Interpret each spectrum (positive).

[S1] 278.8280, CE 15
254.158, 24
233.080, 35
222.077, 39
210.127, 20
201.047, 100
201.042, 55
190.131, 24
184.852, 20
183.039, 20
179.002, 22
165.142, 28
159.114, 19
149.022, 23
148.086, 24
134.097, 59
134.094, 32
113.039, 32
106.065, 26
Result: Not annotated. The spectrum may be mixed. Retention 539 s.

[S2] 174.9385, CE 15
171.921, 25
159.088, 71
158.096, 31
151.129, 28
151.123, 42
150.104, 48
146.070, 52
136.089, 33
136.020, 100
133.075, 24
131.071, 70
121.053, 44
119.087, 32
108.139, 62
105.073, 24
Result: Unknown. The spectrum may be mixed. Retention 625 s.

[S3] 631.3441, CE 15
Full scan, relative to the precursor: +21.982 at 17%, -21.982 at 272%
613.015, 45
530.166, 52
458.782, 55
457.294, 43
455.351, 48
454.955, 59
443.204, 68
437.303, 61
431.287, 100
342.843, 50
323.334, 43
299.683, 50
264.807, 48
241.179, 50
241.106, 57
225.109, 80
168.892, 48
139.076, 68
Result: Ion formula probably C33H52NaO10+. This ion alone may not settle the call. Retention 481 s.

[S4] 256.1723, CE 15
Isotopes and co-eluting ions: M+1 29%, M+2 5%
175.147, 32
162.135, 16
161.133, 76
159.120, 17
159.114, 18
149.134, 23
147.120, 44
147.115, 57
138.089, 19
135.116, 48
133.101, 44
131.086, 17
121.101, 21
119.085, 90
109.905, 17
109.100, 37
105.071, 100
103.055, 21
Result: Formula candidates: C14H26NOS+ (70% of fragment height). If right, neutral C14H25NOS, [M+H]+. Assuming C14H26NOS+: main product ions: 161.133 C12H17+, 159.120 C9H19S+, 149.134 C11H17+, 147.120 C8H19S+, 135.116 C10H15+, 133.101 C10H13+, 131.086 C10H11+, 121.101 C9H13+, 119.085 C9H11+, 109.100 C8H13+, 105.071 C8H9+, 103.055 C8H7+. Retention 500 s.

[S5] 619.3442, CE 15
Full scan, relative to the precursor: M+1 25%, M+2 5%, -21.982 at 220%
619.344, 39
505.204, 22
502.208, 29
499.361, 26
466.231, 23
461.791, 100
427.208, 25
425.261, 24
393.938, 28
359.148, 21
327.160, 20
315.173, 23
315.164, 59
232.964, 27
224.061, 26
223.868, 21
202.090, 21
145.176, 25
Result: Ion formula probably C33H48N4NaO6+. This scan alone may not settle the call. Confidence 0.84. Retention 452 s.
Annotated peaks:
  505.204 C25H30N4NaO6+
  619.344 C33H48N4NaO6+ (precursor)

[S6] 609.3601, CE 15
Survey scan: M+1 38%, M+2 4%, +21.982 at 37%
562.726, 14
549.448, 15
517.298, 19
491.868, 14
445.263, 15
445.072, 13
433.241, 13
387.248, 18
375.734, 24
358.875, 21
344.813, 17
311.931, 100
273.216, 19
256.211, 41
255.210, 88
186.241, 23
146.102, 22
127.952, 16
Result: Ion formula probably C33H53O10+. This scan alone may not settle the call. Some main peaks are unassigned, so the spectrum may be mixed. Retention 479 s.

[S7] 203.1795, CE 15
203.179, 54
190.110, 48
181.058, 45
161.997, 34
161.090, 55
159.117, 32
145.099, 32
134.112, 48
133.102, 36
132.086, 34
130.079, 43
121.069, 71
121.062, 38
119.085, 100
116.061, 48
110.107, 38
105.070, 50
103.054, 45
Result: Ion formula probably C15H23+. The spectrum may be mixed. Retention 449 s.

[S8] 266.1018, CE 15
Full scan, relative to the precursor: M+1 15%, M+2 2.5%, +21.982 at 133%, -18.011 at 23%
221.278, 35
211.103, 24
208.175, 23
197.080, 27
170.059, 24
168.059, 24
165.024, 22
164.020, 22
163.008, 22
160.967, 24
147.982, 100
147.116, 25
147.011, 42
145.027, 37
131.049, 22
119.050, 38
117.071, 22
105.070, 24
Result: Fragments with one fitting formula: 117.071 C9H9+. Retention 168 s.

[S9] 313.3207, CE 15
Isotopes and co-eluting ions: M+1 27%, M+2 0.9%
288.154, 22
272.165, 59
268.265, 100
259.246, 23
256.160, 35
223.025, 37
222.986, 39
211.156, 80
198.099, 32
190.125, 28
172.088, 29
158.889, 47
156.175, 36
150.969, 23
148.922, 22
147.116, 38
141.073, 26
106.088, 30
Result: Neutral losses: C2H7N to 268.265. Fragments with one fitting formula: 156.175 C10H22N+, 106.088 C4H12NO2+. Retention 472 s.

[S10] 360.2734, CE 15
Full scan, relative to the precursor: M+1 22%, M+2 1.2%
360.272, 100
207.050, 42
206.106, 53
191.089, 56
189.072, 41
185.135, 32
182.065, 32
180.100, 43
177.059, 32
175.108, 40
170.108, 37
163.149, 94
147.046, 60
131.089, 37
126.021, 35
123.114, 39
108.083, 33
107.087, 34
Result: Fragments with one fitting formula: 163.149 C12H19+, 107.087 C8H11+. Retention 406 s.

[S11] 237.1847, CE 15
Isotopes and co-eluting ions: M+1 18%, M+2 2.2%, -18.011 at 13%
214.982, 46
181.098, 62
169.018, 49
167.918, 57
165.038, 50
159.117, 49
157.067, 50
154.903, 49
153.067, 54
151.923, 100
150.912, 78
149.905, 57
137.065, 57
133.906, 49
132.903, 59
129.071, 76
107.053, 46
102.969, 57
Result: Ion formula probably C15H25O2+. Some main peaks are unassigned, so the spectrum may be mixed. Retention 333 s.

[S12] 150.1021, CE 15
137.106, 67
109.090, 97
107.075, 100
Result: Ion formula C8H12N3+; adduct and structure open. This scan alone may not settle the call. The spectrum may be mixed. Retention 729 s.

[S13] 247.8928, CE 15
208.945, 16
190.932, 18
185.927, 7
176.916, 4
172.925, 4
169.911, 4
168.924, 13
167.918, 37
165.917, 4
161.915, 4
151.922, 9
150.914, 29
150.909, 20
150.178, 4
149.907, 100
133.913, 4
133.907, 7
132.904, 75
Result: Likely inorganic or metal-containing ion. Confidence 0.80. The spectrum may be mixed. Retention 833 s.

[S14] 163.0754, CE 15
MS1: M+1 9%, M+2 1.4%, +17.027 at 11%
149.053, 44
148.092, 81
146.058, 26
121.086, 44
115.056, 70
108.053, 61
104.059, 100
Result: Ion formula C10H11O2+; adduct and structure open. This scan alone may not settle the call. Some main peaks are unassigned, so the spectrum may be mixed. Retention 249 s.

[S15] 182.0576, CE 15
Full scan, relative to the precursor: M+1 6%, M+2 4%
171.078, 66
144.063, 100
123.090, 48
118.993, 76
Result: Ion formula probably C7H13KNO2+. This ion alone may not settle the call. Some main peaks are unassigned, so the spectrum may be mixed. Retention 673 s.

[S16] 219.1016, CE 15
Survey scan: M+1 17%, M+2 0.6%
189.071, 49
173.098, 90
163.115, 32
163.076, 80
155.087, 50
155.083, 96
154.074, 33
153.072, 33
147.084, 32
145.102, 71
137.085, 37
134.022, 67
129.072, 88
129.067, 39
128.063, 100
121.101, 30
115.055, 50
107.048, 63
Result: Ion formula C13H15O3+; adduct and structure open. Some main peaks are unassigned, so the spectrum may be mixed. Retention 383 s.

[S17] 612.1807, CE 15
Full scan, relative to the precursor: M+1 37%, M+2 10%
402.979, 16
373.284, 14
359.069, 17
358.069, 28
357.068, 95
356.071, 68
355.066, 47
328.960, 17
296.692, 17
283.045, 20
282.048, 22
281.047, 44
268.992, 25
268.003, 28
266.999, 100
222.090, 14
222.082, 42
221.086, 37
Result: Likely siloxane background ion. This scan alone may not settle the call. Confidence 0.93. Retention 651 s.

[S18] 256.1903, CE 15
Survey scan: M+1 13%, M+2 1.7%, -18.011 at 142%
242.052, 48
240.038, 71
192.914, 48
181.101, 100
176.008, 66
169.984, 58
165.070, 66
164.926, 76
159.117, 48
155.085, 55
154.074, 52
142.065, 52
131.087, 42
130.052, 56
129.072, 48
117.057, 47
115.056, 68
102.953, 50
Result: Ion formula probably C14H26NO3+. This ion alone may not settle the call. Some main peaks are unassigned, so the spectrum may be mixed. Retention 228 s.

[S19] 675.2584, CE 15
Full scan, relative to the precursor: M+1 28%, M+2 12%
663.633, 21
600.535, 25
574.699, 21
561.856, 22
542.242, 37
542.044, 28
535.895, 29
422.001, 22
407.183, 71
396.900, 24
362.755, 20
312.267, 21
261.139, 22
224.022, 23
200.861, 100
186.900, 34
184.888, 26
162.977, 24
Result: No confident match or formula. Retention 573 s.

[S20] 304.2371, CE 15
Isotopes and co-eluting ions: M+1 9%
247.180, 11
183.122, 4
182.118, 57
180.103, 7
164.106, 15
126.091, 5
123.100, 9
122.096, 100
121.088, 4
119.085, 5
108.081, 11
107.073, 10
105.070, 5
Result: Fragments with one fitting formula: 119.085 C9H11+, 108.081 C7H10N+, 105.070 C8H9+. Retention 398 s.

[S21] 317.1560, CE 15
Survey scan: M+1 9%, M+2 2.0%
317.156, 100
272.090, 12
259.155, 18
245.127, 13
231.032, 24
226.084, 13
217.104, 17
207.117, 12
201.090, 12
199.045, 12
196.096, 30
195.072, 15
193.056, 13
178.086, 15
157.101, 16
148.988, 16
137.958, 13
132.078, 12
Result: Fragments with one fitting formula: 157.101 C12H13+. Retention 216 s.

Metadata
Mass spectrometer: Waters SYNAPT G2-S
